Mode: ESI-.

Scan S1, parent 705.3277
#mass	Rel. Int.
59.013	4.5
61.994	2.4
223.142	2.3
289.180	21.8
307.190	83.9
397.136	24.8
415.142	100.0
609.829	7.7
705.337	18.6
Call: Tentative formulas, best first: C33H53O16- 0.68. The first would be C33H54O16 as [M-H]-. If C33H53O16-: assigned ions: 415.142 C15H27O13-, 397.136 C15H25O12-, 307.190 C18H27O4-, 289.180 C18H25O3-, 59.013 C2H3O2-. Eluted at 238 s. Collision energy 30.

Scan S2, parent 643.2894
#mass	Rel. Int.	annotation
283.244	1.5	C21H31-
315.053	0.8	C16H11O7-
327.233	4.7
641.236	3.3
643.291	100.0	C31H48O12P- (precursor)
Call: Best ion formula, uncertain: C31H48O12P-. Class: Glycerophospholipids. (p = 0.82). Eluted at 230 s. Collision energy 30.

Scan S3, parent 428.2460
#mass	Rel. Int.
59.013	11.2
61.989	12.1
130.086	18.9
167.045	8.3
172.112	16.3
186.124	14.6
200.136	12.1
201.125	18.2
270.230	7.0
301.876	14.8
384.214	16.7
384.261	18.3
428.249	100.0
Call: Best ion formula, uncertain: C21H39N3O2PS-. A better scan would help confirm this. Eluted at 243 s. Collision energy 30.

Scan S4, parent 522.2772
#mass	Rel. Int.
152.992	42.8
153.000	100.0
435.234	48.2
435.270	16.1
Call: The ion is C24H45NO9P-. A better scan would help confirm this. Eluted at 228 s. Collision energy 30.

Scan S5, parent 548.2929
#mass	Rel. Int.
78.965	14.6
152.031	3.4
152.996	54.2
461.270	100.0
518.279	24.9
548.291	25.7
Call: Best ion formula, uncertain: C26H47NO9P-. A better scan would help confirm this. Eluted at 228 s. Collision energy 30.

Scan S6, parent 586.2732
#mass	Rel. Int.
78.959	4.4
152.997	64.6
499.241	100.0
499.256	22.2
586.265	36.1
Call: Best ion formula, uncertain: C28H45NO10P-. A better scan would help confirm this. Eluted at 230 s. Collision energy 30.

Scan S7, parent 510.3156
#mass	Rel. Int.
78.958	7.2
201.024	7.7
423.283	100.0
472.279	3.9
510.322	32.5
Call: The ion is C24H49NO8P-. Eluted at 231 s. Collision energy 30.

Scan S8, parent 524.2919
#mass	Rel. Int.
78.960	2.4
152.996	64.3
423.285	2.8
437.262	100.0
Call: Likely the lipid LPS 18:0 (C24H48NO9P, [M-H]-). Eluted at 227 s. Collision energy 30.

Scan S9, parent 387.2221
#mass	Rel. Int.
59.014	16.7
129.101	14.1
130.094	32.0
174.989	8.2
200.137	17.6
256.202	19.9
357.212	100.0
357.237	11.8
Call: Losses from the precursor: CH2O to 357.212. Small ions: 59.014 C2H3O2-. Eluted at 227 s. Collision energy 30.

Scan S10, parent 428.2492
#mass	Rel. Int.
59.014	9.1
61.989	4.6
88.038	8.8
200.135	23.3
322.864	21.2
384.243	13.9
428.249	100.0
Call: Best ion formula, uncertain: C21H39N3O2PS-. A better scan would help confirm this. Eluted at 239 s. Collision energy 30.

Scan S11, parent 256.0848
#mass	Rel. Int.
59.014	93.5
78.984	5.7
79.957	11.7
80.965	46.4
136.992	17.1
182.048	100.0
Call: Tentative formulas, best first: C8H18NO6S- 0.76. The first would be C8H19NO6S as [M-H]-. If C8H18NO6S-: fragments: 182.048 C5H12NO4S-, 136.992 C3H5O4S-, 80.965 HO3S-, 78.984 CH3O2S-, 59.014 C2H3O2-. Eluted at 228 s. Collision energy 30.

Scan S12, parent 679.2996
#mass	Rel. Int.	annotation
96.973	8.4
106.978	11.7
152.996	61.4	C3H6O5P-
171.009	18.5
241.005	4.4
241.018	13.2	C6H9O10-
309.112	10.0
315.047	25.1
345.241	100.0	C22H33O3-
415.091	28.9
470.148	67.6
470.166	52.2
645.292	14.4
661.273	40.1
661.303	98.4	C31H50O13P- loss of H2O
Call: Best ion formula, uncertain: C31H52O14P-. Another ion of the same compound would help confirm this. (p = 0.55). Eluted at 232 s. Collision energy 30.

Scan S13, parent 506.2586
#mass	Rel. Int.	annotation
59.012	44.6
141.024	38.3
180.065	8.6
279.128	43.1	C9H19N4O6-
332.162	11.7	C17H22N3O4-
359.124	18.3	C18H19N2O6-
376.147	100.0	C18H22N3O6-
489.225	14.3
Call: Best ion formula, uncertain: C24H36N5O7-. Another ion of the same compound would help confirm this. (p = 0.69). Eluted at 240 s. Collision energy 30.

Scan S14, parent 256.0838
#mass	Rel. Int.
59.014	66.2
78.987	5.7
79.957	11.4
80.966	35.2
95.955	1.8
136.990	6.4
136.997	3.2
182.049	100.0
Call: Tentative formulas, best first: C8H18NO6S- 0.56. The first would be C8H19NO6S as [M-H]-. If C8H18NO6S-: peaks explained: 182.049 C5H12NO4S-, 136.990 C3H5O4S-, 80.966 HO3S-, 78.987 CH3O2S-, 59.014 C2H3O2-. Eluted at 227 s. Collision energy 30.

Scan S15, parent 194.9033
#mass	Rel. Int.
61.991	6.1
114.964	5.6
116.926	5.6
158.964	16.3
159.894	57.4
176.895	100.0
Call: Likely inorganic or metal-containing ion. (p = 0.80). Eluted at 235 s. Collision energy 30.

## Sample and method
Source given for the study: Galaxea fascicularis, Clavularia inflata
Instrument: ABI Sciex 6600 TripleTOF
Sample: treatment: heat stress (33 °C); material: whole coral holobiont; time: 72 h; method: HILIC, negative mode; chromatography: HILIC; ACQUITY UPLC BEH Amide (100 x 2.1mm,1.7um)
Project: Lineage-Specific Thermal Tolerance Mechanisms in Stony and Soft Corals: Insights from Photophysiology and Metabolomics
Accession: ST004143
